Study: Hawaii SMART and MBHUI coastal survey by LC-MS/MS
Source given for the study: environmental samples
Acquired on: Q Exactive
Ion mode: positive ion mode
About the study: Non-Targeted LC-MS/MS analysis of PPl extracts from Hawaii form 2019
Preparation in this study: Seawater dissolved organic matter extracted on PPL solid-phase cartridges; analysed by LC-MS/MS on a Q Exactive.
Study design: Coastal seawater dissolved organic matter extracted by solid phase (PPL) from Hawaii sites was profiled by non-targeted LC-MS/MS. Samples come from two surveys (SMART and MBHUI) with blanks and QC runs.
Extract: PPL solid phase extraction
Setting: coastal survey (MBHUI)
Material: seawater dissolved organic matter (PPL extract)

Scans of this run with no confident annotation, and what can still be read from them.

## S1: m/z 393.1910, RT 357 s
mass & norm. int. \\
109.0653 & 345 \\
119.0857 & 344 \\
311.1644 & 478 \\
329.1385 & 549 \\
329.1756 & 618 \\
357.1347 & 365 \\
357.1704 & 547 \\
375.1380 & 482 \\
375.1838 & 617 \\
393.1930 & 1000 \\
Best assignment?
Likely formula C21H28O7 ([M+H]+, ion C21H29O7+). (p = 0.86).
Fragment ions: 109.0653: C7H9O+; 119.0857: C9H11+; 311.1644: C20H23O3+ (loss of CH6O4); 329.1385: C19H21O5+ (loss of C2H8O2); 329.1756: C20H25O4+ (loss of CH2O2 + H2O); 357.1704: C21H25O5+ (loss of 2 H2O); 393.1930: C21H29O7+ precursor

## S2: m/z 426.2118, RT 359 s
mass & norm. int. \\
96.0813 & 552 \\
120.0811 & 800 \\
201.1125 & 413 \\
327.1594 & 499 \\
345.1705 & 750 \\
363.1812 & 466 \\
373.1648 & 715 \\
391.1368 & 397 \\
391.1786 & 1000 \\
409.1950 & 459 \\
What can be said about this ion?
Ion formula C21H32NO8+; adduct and structure open. (p = 0.98).
Fragment ions: 201.1125: C10H17O4+; 327.1594: C20H23O4+ (loss of CH9NO4); 345.1705: C20H25O5+ (loss of CH7NO3); 363.1812: C20H27O6+ (loss of CH5NO2); 373.1648: C21H25O6+ (loss of 2 H2O + NH3)

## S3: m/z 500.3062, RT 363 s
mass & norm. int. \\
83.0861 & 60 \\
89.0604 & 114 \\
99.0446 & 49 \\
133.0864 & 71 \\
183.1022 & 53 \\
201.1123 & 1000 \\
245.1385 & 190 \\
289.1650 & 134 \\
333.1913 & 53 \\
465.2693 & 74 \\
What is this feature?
Likely formula C22H42O11 ([M+NH4]+, ion C22H46NO11+). (p = 0.85).
Fragment ions: 83.0861: C6H11+; 89.0604: C4H9O2+; 99.0446: C5H7O2+; 133.0864: C6H13O3+; 183.1022: C10H15O3+; 201.1123: C10H17O4+; 245.1385: C12H21O5+; 465.2693: C22H41O10+ (loss of H2O + NH3)

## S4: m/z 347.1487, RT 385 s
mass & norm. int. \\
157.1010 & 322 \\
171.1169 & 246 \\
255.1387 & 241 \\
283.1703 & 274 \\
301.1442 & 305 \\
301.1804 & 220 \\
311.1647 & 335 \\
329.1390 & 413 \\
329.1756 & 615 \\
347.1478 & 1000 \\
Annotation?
Likely formula C19H22O6 ([M+H]+, ion C19H23O6+). (p = 0.88).
Fragment ions: 157.1010: C12H13+ (loss of C7H10O6); 171.1169: C13H15+ (loss of C6H8O6); 255.1387: C17H19O2+ (loss of C2H4O4); 301.1442: C18H21O4+ (loss of CH2O2); 329.1390: C19H21O5+ (loss of H2O); 347.1478: C19H23O6+ precursor

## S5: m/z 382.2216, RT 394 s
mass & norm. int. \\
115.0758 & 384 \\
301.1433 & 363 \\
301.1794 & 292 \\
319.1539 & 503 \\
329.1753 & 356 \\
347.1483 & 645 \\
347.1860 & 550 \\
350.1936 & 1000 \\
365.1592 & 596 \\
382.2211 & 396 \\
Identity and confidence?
Losses from the precursor: H2O + NH3 to 347.1860. Fragments with one fitting formula: 115.0758 C6H11O2+.

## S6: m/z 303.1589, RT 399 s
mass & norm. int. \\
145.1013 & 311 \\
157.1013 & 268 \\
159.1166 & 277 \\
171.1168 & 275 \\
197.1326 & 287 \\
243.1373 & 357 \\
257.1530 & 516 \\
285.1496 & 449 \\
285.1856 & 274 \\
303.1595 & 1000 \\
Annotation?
Ion formula C18H23O4+; adduct and structure open. (p = 1.00).
Fragment ions: 145.1013: C11H13+ (loss of C7H10O4); 157.1013: C12H13+ (loss of C6H10O4); 159.1166: C12H15+ (loss of C6H8O4); 171.1168: C13H15+ (loss of C5H8O4); 197.1326: C15H17+ (loss of C3H6O4); 285.1496: C18H21O3+ (loss of H2O); 303.1595: C18H23O4+ precursor

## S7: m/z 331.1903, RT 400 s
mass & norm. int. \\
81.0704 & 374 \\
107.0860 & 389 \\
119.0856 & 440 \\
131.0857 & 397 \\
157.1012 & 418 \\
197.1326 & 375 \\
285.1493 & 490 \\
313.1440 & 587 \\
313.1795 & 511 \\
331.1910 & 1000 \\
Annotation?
Ion formula C20H27O4+; adduct and structure open. (p = 1.00).
Fragment ions: 81.0704: C6H9+; 107.0860: C8H11+; 119.0856: C9H11+; 131.0857: C10H11+; 157.1012: C12H13+ (loss of C8H14O4); 197.1326: C15H17+ (loss of C5H10O4); 285.1493: C18H21O3+ (loss of C2H6O); 331.1910: C20H27O4+ precursor

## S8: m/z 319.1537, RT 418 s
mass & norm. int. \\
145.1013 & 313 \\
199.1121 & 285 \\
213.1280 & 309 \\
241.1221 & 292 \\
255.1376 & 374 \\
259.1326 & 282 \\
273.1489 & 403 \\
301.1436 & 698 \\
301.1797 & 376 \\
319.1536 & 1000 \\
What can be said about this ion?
Likely formula C18H22O5 ([M+H]+, ion C18H23O5+). (p = 0.87).
Fragment ions: 145.1013: C11H13+ (loss of C7H10O5); 199.1121: C14H15O+ (loss of C4H8O4); 213.1280: C15H17O+ (loss of C3H6O4); 241.1221: C16H17O2+ (loss of C2H6O3); 259.1326: C16H19O3+ (loss of C2H4O2); 273.1489: C17H21O3+ (loss of CH2O2); 301.1436: C18H21O4+ (loss of H2O); 319.1536: C18H23O5+ precursor

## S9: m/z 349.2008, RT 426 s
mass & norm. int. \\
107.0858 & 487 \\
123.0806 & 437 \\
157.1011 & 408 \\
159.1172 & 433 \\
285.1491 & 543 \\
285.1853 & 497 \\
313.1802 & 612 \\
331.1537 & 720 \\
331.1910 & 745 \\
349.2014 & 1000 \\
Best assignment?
Likely formula C20H28O5 ([M+H]+, ion C20H29O5+). (p = 0.87).
Fragment ions: 107.0858: C8H11+; 123.0806: C8H11O+; 157.1011: C12H13+ (loss of C8H16O5); 159.1172: C12H15+ (loss of C8H14O5); 285.1491: C18H21O3+ (loss of C2H8O2); 285.1853: C19H25O2+ (loss of CH2O2 + H2O); 313.1802: C20H25O3+ (loss of 2 H2O); 331.1910: C20H27O4+ (loss of H2O); 349.2014: C20H29O5+ precursor

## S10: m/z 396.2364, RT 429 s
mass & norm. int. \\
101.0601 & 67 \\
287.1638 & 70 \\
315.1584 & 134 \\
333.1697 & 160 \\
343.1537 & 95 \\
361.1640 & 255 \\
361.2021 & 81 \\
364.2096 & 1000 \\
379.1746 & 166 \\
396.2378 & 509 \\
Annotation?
Fragments with one fitting formula: 101.0601 C5H9O2+.

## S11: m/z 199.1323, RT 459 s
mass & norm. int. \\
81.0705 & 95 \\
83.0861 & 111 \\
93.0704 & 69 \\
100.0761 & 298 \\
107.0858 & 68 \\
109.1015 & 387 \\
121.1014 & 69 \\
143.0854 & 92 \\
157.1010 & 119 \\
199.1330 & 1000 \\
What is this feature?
Likely formula C11H18O3 ([M+H]+, ion C11H19O3+). (p = 0.88).
Fragment ions: 81.0705: C6H9+ (loss of C5H10O3); 83.0861: C6H11+ (loss of C5H8O3); 93.0704: C7H9+ (loss of C4H10O3); 107.0858: C8H11+ (loss of C3H8O3); 109.1015: C8H13+ (loss of C3H6O3); 121.1014: C9H13+ (loss of C2H6O3); 199.1330: C11H19O3+ precursor

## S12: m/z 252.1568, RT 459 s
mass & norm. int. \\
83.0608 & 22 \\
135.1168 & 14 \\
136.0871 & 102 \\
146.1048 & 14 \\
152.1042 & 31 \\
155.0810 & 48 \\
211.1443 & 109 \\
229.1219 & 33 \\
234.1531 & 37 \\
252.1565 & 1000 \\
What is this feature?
Best ion formula, uncertain: C12H23NNaO3+. Another ion of the same compound would help confirm this.

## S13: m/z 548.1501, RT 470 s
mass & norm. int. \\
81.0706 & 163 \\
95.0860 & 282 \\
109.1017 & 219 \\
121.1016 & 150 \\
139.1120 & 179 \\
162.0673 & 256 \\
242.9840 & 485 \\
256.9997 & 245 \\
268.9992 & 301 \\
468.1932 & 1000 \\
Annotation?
Fragments with one fitting formula: 139.1120 C9H15O+, 121.1016 C9H13+, 109.1017 C8H13+, 95.0860 C7H11+.

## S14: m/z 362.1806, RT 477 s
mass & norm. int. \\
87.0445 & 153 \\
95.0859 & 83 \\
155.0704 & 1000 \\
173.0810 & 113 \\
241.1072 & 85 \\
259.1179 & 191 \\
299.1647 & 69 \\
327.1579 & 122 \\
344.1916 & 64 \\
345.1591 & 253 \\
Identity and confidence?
[M+NH4]+ of C16H24O8; best candidate, uncertain: CC1CC(=O)OC(C)CC(=O)OC(C)CC(=O)OC(C)CC(=O)O1. (p = 0.51).
Fragment ions: 87.0445: C4H7O2+; 95.0859: C7H11+; 155.0704: C8H11O3+; 173.0810: C8H13O4+ (loss of C8H15NO4); 241.1072: C12H17O5+ (loss of C4H11NO3); 259.1179: C12H19O6+ (loss of C4H9NO2)
Structure candidates for C16H24O8 [M+NH4]+, most likely first: CC1CC(=O)OC(C)CC(=O)OC(C)CC(=O)OC(C)CC(=O)O1 51%; not listed 49%

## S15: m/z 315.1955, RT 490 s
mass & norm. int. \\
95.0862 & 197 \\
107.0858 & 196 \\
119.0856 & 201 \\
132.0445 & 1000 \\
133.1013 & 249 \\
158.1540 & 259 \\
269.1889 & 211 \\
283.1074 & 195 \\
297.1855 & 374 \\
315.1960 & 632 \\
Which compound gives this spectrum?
Ion formula C20H27O3+; adduct and structure open. (p = 1.00).
Fragment ions: 95.0862: C7H11+; 107.0858: C8H11+; 119.0856: C9H11+ (loss of C11H16O3); 133.1013: C10H13+ (loss of C10H14O3); 297.1855: C20H25O2+ (loss of H2O); 315.1960: C20H27O3+ precursor

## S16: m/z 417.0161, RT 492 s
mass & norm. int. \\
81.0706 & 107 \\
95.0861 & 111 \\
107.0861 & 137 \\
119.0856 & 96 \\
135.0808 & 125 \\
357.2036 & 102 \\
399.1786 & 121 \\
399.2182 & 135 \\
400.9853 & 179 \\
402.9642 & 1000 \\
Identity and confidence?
Fragments with one fitting formula: 135.0808 C9H11O+, 119.0856 C9H11+, 107.0861 C8H11+, 95.0861 C7H11+.

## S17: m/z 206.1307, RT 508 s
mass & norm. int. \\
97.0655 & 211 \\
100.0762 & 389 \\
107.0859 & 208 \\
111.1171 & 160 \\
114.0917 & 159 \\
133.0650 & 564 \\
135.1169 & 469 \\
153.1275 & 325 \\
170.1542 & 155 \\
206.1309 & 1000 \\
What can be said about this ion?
[M+H]+ of C10H20ClNO; a weak lead is 10-chlorodecanamide, NC(=O)CCCCCCCCCCl or something close to it. (p = 0.50).
Fragment ions: 97.0655: C6H9O+ (loss of C4H12ClN); 100.0762: C5H10NO+ (loss of C5H11Cl); 107.0859: C8H11+ (loss of C2H10ClNO); 111.1171: C8H15+ (loss of C2H6ClNO); 114.0917: C6H12NO+ (loss of C4H9Cl); 170.1542: C10H20NO+ (loss of HCl); 206.1309: C10H21ClNO+ precursor
Structure candidates for C10H20ClNO [M+H]+, most likely first: 10-chlorodecanamide, NC(=O)CCCCCCCCCCl 33%; not listed 67%

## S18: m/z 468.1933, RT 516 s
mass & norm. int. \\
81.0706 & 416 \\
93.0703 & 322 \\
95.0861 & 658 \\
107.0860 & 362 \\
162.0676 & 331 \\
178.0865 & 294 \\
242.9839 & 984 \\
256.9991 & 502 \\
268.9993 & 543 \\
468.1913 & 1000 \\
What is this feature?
Fragments with one fitting formula: 107.0860 C8H11+, 95.0861 C7H11+, 93.0703 C7H9+, 81.0706 C6H9+.

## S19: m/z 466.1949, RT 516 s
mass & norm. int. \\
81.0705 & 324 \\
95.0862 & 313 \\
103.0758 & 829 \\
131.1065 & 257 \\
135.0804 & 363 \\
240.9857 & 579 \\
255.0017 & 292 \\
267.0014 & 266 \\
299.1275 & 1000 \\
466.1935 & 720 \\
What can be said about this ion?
Tentative formulas, best first: C23H29N3NaO6+, score 0.14. Fragments with one fitting formula: 135.0804 C9H11O+, 103.0758 C5H11O2+, 95.0862 C7H11+, 81.0705 C6H9+.

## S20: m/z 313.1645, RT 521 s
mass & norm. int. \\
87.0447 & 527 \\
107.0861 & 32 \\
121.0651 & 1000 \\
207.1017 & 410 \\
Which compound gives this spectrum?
Likely formula C16H24O6 ([M+H]+, ion C16H25O6+). (p = 0.84).
Fragment ions: 87.0447: C4H7O2+; 121.0651: C8H9O+ (loss of C8H16O5); 207.1017: C12H15O3+ (loss of C4H10O3)
Structure candidates for C16H24O6 [M+H]+, most likely first: COc1ccc(CCC(=O)OCCOCCOCCO)cc1 (in silico) 16%; not listed 84%

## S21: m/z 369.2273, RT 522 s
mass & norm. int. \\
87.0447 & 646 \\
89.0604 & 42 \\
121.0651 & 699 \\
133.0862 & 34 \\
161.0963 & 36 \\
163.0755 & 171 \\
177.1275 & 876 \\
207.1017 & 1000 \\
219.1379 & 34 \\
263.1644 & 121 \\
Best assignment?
[M+H]+ of C20H32O6, probably Cc1cc(CCC(=O)OCCOCCOCCO)cc(C(C)(C)C)c1O. (p = 0.71).
Fragment ions: 87.0447: C4H7O2+; 89.0604: C4H9O2+ (*CCOCCO); 121.0651: C8H9O+; 163.0755: C10H11O2+; 177.1275: C12H17O+ (*Cc1cc(C)c(O)c(C(C)(C)C)c1); 207.1017: C12H15O3+ (loss of C8H18O3); 263.1644: C16H23O3+ (*CCOC(=O)CCc1cc(C)c(O)c(C(C)(C)C)c1)
Structure candidates for C20H32O6 [M+H]+, most likely first: Cc1cc(CCC(=O)OCCOCCOCCO)cc(C(C)(C)C)c1O 71%; not listed 29%

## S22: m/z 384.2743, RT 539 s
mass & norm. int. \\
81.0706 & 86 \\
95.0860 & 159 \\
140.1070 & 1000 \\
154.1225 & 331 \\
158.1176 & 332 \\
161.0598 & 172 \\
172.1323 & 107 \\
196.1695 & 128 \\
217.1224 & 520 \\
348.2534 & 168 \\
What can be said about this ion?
Likely formula C21H37NO5 ([M+H]+, ion C21H38NO5+). This scan alone may not settle the call. (p = 0.85).
Fragment ions: 81.0706: C6H9+; 95.0860: C7H11+; 140.1070: C8H14NO+; 154.1225: C9H16NO+; 158.1176: C8H16NO2+; 161.0598: C10H9O2+; 196.1695: C12H22NO+ (loss of C9H16O4); 348.2534: C21H34NO3+ (loss of 2 H2O)
Structure candidates for C21H37NO5 [M+H]+, most likely first: O=C(O)CCCCCCCCCCCC(=O)NCC1CCC(C(=O)O)CC1 (in silico) 10%; not listed 90%

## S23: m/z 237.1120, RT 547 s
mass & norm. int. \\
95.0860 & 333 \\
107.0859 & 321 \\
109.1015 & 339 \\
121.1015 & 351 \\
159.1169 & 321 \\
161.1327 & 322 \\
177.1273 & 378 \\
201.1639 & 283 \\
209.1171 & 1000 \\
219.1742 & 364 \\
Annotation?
Ion formula C13H17O4+; adduct and structure open. This scan alone may not settle the call. (p = 0.97).
Fragment ions: 95.0860: C7H11+ (loss of C6H6O4); 107.0859: C8H11+ (loss of C5H6O4); 109.1015: C8H13+ (loss of C5H4O4); 121.1015: C9H13+ (loss of C4H4O4); 159.1169: C12H15+ (loss of CH2O4); 209.1171: C12H17O3+ (loss of CO)

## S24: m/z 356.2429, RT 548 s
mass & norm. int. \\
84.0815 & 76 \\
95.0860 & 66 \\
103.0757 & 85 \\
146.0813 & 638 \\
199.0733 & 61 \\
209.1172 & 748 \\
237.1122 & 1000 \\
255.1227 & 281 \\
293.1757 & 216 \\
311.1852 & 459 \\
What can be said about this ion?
Best ion formula, uncertain: C19H34NO5+. (p = 0.89).
Fragment ions: 95.0860: C7H11+; 103.0757: C5H11O2+; 209.1172: C12H17O3+ (loss of C7H17NO2); 255.1227: C13H19O5+ (loss of C6H15N); 293.1757: C17H25O4+ (loss of C2H9NO); 311.1852: C17H27O5+ (loss of C2H7N)

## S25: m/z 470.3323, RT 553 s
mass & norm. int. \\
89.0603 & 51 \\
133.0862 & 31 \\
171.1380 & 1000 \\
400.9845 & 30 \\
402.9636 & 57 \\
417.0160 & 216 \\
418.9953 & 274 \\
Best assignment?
Tentative formulas, best first: C22H48NO9+, score 0.54. If right, neutral C22H44O9, [M+NH4]+. Under C22H48NO9+: assigned ions: 171.1380 C10H19O2+, 89.0603 C4H9O2+.

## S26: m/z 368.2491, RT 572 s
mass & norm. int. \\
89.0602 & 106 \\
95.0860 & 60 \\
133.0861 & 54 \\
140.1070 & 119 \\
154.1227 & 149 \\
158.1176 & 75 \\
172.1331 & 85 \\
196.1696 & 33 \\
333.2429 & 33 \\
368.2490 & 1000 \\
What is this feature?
Fragments with one fitting formula: 158.1176 C8H16NO2+, 154.1227 C9H16NO+, 140.1070 C8H14NO+, 133.0861 C6H13O3+, 95.0860 C7H11+, 89.0602 C4H9O2+.

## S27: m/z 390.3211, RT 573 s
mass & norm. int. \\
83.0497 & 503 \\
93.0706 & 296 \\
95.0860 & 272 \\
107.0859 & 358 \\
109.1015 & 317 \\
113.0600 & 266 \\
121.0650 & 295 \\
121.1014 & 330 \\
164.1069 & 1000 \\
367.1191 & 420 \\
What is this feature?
Fragments with one fitting formula: 164.1069 C10H14NO+, 121.1014 C9H13+, 121.0650 C8H9O+, 113.0600 C6H9O2+, 109.1015 C8H13+, 107.0859 C8H11+, 95.0860 C7H11+, 93.0706 C7H9+, 83.0497 C5H7O+.

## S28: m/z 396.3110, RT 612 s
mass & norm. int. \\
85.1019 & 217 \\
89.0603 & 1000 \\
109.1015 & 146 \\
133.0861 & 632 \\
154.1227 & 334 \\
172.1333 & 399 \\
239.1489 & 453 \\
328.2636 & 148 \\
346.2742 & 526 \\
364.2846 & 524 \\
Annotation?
Best ion formula, uncertain: C23H42NO4+. (p = 0.72).
Fragment ions: 85.1019: C6H13+; 109.1015: C8H13+; 154.1227: C9H16NO+; 172.1333: C9H18NO2+; 328.2636: C22H34NO+ (loss of CH8O3); 346.2742: C22H36NO2+ (loss of CH6O2); 364.2846: C22H38NO3+ (loss of CH4O)

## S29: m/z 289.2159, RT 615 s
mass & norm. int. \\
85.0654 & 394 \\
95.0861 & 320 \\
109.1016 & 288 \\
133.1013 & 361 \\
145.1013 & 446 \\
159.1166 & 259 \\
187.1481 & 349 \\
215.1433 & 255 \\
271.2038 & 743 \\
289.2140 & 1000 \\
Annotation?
Fragments with one fitting formula: 145.1013 C11H13+, 133.1013 C10H13+, 109.1016 C8H13+, 95.0861 C7H11+, 85.0654 C5H9O+.

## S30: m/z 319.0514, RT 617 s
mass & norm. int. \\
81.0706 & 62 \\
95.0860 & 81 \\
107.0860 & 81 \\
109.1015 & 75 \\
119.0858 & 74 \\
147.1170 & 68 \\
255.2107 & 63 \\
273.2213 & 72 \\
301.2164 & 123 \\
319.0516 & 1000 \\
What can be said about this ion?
Fragments with one fitting formula: 109.1015 C8H13+, 107.0860 C8H11+, 95.0860 C7H11+, 81.0706 C6H9+.

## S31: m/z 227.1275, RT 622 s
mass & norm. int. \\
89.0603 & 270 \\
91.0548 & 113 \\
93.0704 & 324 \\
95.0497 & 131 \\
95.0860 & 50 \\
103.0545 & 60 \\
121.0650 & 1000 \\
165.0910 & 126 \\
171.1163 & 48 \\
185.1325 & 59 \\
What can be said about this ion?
[M+H]+ of C12H18O4; best candidate, uncertain: 2-[2-(2-phenoxyethoxy)ethoxy]ethanol, OCCOCCOCCOc1ccccc1. (p = 0.56).
Fragment ions: 89.0603: C4H9O2+ (loss of C8H10O2); 91.0548: C7H7+ (loss of C5H12O4); 93.0704: C7H9+ (loss of C5H10O4); 95.0497: C6H7O+ (loss of C6H12O3); 95.0860: C7H11+ (loss of C5H8O4); 103.0545: C8H7+ (loss of C4H12O4); 121.0650: C8H9O+ (loss of C4H10O3); 165.0910: C10H13O2+ (loss of C2H6O2)
Structure candidates for C12H18O4 [M+H]+, most likely first: 2-[2-(2-phenoxyethoxy)ethoxy]ethanol, OCCOCCOCCOc1ccccc1 56%; 2-[1-(2-phenoxyethoxy)ethoxy]ethanol, CC(OCCO)OCCOc1ccccc1 5%; not listed 39%

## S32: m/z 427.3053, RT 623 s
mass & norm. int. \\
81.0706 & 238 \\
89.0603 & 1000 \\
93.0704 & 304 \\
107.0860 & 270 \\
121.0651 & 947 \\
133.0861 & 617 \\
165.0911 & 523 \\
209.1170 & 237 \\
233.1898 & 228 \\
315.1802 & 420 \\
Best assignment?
[M+H]+ of C24H42O6; best candidate, uncertain: CC(C)(C)CC(C)(C)c1ccc(OCCOCCOCCOCCOCCO)cc1. (p = 0.65).
Fragment ions: 81.0706: C6H9+; 93.0704: C7H9+; 107.0860: C8H11+; 121.0651: C8H9O+; 165.0911: C10H13O2+; 209.1170: C12H17O3+; 233.1898: C16H25O+ (loss of C8H18O5); 315.1802: C16H27O6+ (loss of C8H16)
Structure candidates for C24H42O6 [M+H]+, most likely first: CC(C)(C)CC(C)(C)c1ccc(OCCOCCOCCOCCOCCO)cc1 65%; not listed 35%

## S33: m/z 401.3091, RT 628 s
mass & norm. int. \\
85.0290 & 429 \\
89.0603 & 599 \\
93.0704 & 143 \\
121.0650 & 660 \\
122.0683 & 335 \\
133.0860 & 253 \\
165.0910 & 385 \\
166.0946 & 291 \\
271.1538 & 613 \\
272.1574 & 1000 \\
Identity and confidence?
Ion formula C22H42NO5+; adduct and structure open. Class: Benzene and substituted derivatives. What was isolated is the M+1 isotope of that ion. (p = 0.95)

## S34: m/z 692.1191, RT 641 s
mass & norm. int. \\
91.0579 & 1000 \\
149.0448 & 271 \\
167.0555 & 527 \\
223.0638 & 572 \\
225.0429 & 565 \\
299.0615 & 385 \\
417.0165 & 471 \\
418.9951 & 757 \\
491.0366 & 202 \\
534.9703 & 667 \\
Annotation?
Fragments with one fitting formula: 149.0448 C5H9O5+.
